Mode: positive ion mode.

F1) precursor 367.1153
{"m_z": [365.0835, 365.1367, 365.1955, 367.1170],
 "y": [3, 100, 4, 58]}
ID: Best ion formula, uncertain: C19H20NaO6+. A better scan would help confirm this. Much of the strong signal is not assigned to this ion. Retention time: 259 s.

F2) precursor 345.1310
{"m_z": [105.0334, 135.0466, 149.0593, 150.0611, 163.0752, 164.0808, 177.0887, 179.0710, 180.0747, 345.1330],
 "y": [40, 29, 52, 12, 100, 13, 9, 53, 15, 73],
 "annotation": ["C7H5O+", "", "C9H9O2+", "", "C10H11O2+", "", "", "C10H11O3+", "", "precursor"]}
ID: Ion C19H21O6+, likely [M+H]+ of C19H20O6; structure open. A better scan would help confirm this. (p = 0.74). Retention time: 259 s.

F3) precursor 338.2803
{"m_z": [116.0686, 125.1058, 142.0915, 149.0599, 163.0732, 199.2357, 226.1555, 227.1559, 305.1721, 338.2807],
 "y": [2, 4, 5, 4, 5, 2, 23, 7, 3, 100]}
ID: Best ion formula, uncertain: C19H36N3O2+. A better scan would help confirm this. Retention time: 260 s.

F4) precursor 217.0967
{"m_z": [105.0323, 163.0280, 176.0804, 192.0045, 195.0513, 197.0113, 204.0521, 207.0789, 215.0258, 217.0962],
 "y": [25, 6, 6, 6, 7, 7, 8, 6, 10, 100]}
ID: Best ion formula, uncertain: C12H13N2O2+. A better scan would help confirm this. Retention time: 260 s.

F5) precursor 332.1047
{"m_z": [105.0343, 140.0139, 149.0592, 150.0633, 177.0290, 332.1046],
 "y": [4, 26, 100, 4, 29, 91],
 "annotation": ["", "", "C9H9O2+", "", "", "precursor"]}
ID: Ion C18H19ClNO3+, likely [M+H]+ of C18H18ClNO3; structure open. A better scan would help confirm this. (p = 0.73). Retention time: 260 s.

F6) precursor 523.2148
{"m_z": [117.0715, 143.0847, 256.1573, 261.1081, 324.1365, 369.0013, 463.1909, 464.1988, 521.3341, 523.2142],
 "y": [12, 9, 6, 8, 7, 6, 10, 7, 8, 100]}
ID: Best ion formula, uncertain: C24H36NaO11+. A better scan would help confirm this. Retention time: 261 s.

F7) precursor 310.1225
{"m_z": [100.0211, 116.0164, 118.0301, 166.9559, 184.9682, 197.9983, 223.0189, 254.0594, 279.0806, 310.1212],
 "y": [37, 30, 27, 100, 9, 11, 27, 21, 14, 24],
 "annotation": ["C4H6NS+", "C4H6NOS+", "", "C3H4O4PS+", "", "C4H9NO4PS+", "C7H12O4PS+", "C8H17NO4PS+", "C11H20O4PS+", "precursor"]}
ID: Ion C12H25NO4PS+, likely [M+H]+ of C12H24NO4PS; structure open. (p = 0.81). Retention time: 262 s.

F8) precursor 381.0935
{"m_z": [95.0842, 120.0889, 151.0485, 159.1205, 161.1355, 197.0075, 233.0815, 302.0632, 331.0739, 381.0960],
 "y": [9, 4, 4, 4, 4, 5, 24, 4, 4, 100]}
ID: Best ion formula, uncertain: C19H18NaO7+. A better scan would help confirm this. Retention time: 262 s.

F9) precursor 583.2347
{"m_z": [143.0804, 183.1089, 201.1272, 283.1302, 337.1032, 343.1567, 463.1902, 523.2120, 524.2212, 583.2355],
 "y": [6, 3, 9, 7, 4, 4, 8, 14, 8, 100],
 "annotation": ["", "", "C14H17O+", "C16H20NaO3+", "", "", "", "C24H36NaO11+", "C24H37NaO11+•", "precursor"]}
ID: Composition C26H40NaO13+; not identified further. A better scan would help confirm this. (p = 0.91). Retention time: 263 s.

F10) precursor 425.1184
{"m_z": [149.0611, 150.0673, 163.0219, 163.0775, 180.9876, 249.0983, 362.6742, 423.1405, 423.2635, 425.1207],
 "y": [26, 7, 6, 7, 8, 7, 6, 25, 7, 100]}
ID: Best ion formula, uncertain: C21H22NaO8+. A better scan would help confirm this. Retention time: 264 s.

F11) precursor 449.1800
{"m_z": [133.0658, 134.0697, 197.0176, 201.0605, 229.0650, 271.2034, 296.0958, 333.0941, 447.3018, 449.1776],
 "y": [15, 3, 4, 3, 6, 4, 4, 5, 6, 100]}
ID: Best ion formula, uncertain: C21H30NaO9+. A better scan would help confirm this. Retention time: 265 s.

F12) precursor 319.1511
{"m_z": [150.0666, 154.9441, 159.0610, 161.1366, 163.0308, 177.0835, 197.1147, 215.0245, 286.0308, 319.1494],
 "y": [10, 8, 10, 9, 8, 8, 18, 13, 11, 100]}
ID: Best ion formula, uncertain: C16H24NaO5+. A better scan would help confirm this. Retention time: 265 s.

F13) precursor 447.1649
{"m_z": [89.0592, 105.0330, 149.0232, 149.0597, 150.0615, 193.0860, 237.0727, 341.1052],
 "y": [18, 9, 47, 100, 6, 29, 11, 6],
 "annotation": ["C4H9O2+", "C7H5O+", "C8H5O3+", "C9H9O2+", "", "C11H13O3+", "", ""]}
ID: Best ion formula, uncertain: C23H27O9+. Class: Benzene and substituted derivatives. (p = 0.90). Retention time: 267 s.
Chance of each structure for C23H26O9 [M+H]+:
  O=C(OCCOCCOCCOCCOC(=O)c1ccccc1C(=O)O)c1ccccc1 (in silico): 0.13
  O=C(OCCOCCOC(=O)c1ccccc1C(=O)OCCOCCO)c1ccccc1 (in silico): 0.06
  none of these: 0.81

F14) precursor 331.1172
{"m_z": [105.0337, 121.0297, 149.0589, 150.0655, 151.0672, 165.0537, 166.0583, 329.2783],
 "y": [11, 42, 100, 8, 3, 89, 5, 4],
 "annotation": ["C7H5O+", "", "C9H9O2+", "", "", "C9H9O3+", "", ""]}
ID: Ion C18H19O6+, likely [M+H]+ of C18H18O6; structure open. Class: Benzene and substituted derivatives. A better scan would help confirm this. (p = 0.93). Retention time: 269 s.
Chance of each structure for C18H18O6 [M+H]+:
  O=C(OCCOCCOC(=O)c1ccc(O)cc1)c1ccccc1 (in silico): 0.15
  O=C(OCCOCCOC(=O)c1ccccc1O)c1ccccc1 (in silico): 0.06
  none of these: 0.79

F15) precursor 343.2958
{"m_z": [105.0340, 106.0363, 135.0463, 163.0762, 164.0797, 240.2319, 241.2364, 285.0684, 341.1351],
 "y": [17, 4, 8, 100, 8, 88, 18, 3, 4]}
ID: Best ion formula, uncertain: C19H39N2O3+. A better scan would help confirm this. Retention time: 271 s.

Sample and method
Organism: Homo sapiens
Mass spectrometer: maXis
Sample: material: feces
Study: Danone fermentation study
Accession: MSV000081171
